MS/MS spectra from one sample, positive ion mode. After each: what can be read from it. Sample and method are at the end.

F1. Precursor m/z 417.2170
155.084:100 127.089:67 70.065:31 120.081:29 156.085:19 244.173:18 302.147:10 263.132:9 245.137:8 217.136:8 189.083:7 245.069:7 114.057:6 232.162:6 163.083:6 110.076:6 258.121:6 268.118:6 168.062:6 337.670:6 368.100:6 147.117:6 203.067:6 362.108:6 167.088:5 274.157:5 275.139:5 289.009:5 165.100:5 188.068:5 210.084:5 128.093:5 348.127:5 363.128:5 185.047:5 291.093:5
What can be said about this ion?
Best ion formula, uncertain: C21H29N4O5+. This scan alone may not settle the call. Much of the strong signal is not assigned to this ion. Elutes at 2.5 min.

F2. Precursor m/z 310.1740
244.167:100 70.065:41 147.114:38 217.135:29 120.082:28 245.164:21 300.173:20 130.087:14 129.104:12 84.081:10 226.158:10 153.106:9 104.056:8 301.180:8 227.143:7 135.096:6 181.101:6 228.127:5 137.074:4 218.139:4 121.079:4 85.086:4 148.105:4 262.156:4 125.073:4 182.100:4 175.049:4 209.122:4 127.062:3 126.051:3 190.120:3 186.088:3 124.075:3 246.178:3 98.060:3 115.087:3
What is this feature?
Best ion formula, uncertain: C19H21FN3+. This scan alone may not settle the call. Much of the strong signal is not assigned to this ion. Elutes at 2.4 min.

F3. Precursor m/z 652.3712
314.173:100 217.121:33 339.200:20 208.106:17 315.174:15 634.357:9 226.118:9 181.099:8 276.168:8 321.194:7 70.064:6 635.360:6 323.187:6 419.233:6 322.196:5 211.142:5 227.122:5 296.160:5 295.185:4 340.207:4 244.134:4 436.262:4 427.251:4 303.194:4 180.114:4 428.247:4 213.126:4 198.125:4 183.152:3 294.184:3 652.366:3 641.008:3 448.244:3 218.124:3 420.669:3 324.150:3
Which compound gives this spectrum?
C30H50N7O9+; most likely C30H49N7O9 as [M+H]+. No structure assigned. (p = 0.87). Elutes at 2.4 min.
Ranked candidates for C30H49N7O9 [M+H]+: CC(C)CC(NC(=O)C1CCCN1C(=O)C(N)CCC(N)=O)C(=O)N1CCCC1C(=O)N1CCCC1C(=O)NC(C(=O)O)C(C)O (in silico) 0.13; none of these 0.87

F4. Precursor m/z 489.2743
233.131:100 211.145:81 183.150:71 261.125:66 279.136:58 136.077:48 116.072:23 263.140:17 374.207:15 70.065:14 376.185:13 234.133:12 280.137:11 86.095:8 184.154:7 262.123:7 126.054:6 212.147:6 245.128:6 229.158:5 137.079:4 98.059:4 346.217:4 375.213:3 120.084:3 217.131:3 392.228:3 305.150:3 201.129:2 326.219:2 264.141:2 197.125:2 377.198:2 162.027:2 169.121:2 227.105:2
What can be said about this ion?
Tentatively CC(C)CC(N)C(=O)N1CCCC1C(=O)NC(Cc1ccc(O)cc1)C(=O)N1CCCC1C(=O)O or a related isomer (C25H36N4O6, [M+H]+). (p = 0.52). Elutes at 2.5 min.
Ranked candidates for C25H36N4O6 [M+H]+: CC(C)CC(N)C(=O)N1CCCC1C(=O)NC(Cc1ccc(O)cc1)C(=O)N1CCCC1C(=O)O 0.34; CCC(C)C(N)C(=O)N1CCCC1C(=O)NC(Cc1ccc(O)cc1)C(=O)N1CCCC1C(=O)O (in silico) 0.06; none of these 0.60

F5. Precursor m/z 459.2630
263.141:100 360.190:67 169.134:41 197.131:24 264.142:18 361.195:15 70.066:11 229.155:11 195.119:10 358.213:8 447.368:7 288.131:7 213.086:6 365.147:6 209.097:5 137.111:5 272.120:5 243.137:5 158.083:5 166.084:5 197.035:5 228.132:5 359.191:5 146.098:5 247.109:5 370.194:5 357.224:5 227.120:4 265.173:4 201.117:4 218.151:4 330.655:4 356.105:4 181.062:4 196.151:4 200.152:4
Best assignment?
Best ion formula, uncertain: C24H35N4O5+. This scan alone may not settle the call. (p = 0.75). Elutes at 2.5 min.
Ranked candidates for C24H34N4O5 [M+H]+: CC(C)C(N)C(=O)N1CCCC1C(=O)N1CCCC1C(=O)NC(Cc1ccccc1)C(=O)O (in silico) 0.07; CC(C)C(NC(=O)C1CCCN1)C(=O)N1CCCC1C(=O)NC(Cc1ccccc1)C(=O)O (in silico) 0.03; CC(C)C(N)C(=O)N1CCCC1C(=O)NC(Cc1ccccc1)C(=O)N1CCCC1C(=O)O (in silico) 0.03; none of these 0.87

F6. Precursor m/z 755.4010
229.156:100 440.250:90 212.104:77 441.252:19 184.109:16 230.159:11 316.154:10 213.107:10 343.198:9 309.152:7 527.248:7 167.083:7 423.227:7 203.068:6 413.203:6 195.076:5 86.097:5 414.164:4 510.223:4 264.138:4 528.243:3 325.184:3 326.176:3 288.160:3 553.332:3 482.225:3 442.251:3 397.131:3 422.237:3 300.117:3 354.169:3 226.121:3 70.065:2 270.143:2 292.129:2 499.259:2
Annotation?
C33H55N8O12+; most likely C33H54N8O12 as [M+H]+. No structure assigned. (p = 0.90). Elutes at 2.6 min.

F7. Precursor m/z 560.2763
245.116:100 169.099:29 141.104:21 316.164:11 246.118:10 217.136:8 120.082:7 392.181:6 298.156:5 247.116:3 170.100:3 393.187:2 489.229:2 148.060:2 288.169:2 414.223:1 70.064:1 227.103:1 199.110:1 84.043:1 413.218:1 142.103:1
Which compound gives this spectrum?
Likely CC(N)C(=O)N1CCCC1C(=O)NC(Cc1ccccc1)C(=O)N1CCCC1C(=O)NC(CCC(=O)O)C(=O)O or a close isomer (C27H37N5O8, [M+H]+). (p = 0.78). Elutes at 2.4 min.
Ranked candidates for C27H37N5O8 [M+H]+: CC(N)C(=O)N1CCCC1C(=O)NC(Cc1ccccc1)C(=O)N1CCCC1C(=O)NC(CCC(=O)O)C(=O)O 0.78; none of these 0.22

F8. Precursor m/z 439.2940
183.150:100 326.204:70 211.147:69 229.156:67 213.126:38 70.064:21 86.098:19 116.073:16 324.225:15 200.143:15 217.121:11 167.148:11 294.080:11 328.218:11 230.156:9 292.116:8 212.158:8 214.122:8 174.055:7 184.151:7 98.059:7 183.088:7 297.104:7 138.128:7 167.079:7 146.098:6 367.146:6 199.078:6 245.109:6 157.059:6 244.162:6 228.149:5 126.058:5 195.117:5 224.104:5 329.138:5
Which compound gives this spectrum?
C22H39N4O5+; most likely C22H38N4O5 as [M+H]+. No structure assigned. This scan alone may not settle the call. (p = 0.89). Elutes at 2.4 min.
Ranked candidates for C22H38N4O5 [M+H]+: CCC(C)C(N)C(=O)N1CCCC1C(=O)NC(CC(C)C)C(=O)N1CCCC1C(=O)O (in silico) 0.06; CC(C)CC(N)C(=O)N1CCCC1C(=O)NC(CC(C)C)C(=O)N1CCCC1C(=O)O (in silico) 0.05; CCC(C)C(NC(=O)C1CCCN1C(=O)C(N)CC(C)C)C(=O)N1CCCC1C(=O)O (in silico) 0.03; none of these 0.86

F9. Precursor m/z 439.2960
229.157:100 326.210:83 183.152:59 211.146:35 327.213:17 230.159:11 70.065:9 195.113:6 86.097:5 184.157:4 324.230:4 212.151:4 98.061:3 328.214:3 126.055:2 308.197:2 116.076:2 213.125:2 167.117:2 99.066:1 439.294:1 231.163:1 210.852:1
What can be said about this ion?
Best ion formula, uncertain: C22H39N4O5+. This scan alone may not settle the call. (p = 0.62). Elutes at 2.5 min.

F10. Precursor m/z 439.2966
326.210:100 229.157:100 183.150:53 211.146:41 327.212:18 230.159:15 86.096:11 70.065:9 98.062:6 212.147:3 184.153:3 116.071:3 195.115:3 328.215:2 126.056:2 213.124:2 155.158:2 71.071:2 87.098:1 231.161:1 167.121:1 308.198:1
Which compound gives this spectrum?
Best ion formula, uncertain: C22H39N4O5+. This scan alone may not settle the call. (p = 0.60). Elutes at 2.6 min.

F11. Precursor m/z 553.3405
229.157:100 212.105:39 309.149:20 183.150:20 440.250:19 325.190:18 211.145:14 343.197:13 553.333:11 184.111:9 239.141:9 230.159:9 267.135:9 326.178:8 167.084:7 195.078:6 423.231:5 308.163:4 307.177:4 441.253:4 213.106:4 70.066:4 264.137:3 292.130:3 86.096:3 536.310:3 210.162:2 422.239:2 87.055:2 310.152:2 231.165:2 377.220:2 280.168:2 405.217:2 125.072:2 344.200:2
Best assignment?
C26H45N6O7+; most likely C26H44N6O7 as [M+H]+. No structure assigned. This scan alone may not settle the call. (p = 0.87). Elutes at 2.5 min.

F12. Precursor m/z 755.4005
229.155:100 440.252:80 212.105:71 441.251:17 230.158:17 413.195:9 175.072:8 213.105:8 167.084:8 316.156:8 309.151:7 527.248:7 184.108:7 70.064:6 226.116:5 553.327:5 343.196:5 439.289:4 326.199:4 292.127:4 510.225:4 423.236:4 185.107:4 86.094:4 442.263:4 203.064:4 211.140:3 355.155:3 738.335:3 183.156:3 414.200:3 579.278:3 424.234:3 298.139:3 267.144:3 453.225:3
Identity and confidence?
C33H55N8O12+; most likely C33H54N8O12 as [M+H]+. No structure assigned. (p = 0.87). Elutes at 2.6 min.

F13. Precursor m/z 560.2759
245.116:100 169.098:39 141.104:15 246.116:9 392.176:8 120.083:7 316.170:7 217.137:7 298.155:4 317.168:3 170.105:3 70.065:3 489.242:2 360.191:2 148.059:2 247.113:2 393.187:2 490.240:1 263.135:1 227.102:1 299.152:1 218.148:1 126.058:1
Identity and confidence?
Likely CC(N)C(=O)N1CCCC1C(=O)NC(Cc1ccccc1)C(=O)N1CCCC1C(=O)NC(CCC(=O)O)C(=O)O or a close isomer (C27H37N5O8, [M+H]+). (p = 0.78). Elutes at 2.4 min.
Ranked candidates for C27H37N5O8 [M+H]+: CC(N)C(=O)N1CCCC1C(=O)NC(Cc1ccccc1)C(=O)N1CCCC1C(=O)NC(CCC(=O)O)C(=O)O 0.78; none of these 0.22

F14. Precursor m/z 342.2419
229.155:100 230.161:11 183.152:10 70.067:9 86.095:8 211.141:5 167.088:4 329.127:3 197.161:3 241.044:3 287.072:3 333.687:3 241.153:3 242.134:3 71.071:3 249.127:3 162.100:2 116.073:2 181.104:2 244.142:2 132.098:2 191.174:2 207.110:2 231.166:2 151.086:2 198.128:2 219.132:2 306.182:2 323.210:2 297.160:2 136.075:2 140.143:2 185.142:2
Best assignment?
C17H32N3O4+; most likely C17H31N3O4 as [M+H]+. No structure assigned. This scan alone may not settle the call. (p = 0.71). Elutes at 2.4 min.
Ranked candidates for C17H31N3O4 [M+H]+: diprotin A, CCC(C)C(N)C(=O)N1CCCC1C(=O)NC(C(=O)O)C(C)CC 0.16; CCC(C)C(N)C(=O)N1CCC(C(=O)NC(C(=O)O)C(C)C)CC1 0.05; CC(C)CC(N)C(=O)N1CCC(C(=O)NC(C(=O)O)C(C)C)CC1 0.03; none of these 0.76

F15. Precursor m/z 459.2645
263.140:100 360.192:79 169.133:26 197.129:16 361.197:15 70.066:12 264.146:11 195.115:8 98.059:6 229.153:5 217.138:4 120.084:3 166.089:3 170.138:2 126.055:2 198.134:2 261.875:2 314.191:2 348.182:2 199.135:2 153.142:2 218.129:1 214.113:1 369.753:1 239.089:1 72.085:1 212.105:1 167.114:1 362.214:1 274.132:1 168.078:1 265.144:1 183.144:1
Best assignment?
Best ion formula, uncertain: C24H35N4O5+. This scan alone may not settle the call. (p = 0.65). Elutes at 2.5 min.

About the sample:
Organism: Pseudomonas aeruginosa
Acquired on: microTOF LC
Genotype: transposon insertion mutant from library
Strain: PA14
Extract: ethyl acetate/methanol
Data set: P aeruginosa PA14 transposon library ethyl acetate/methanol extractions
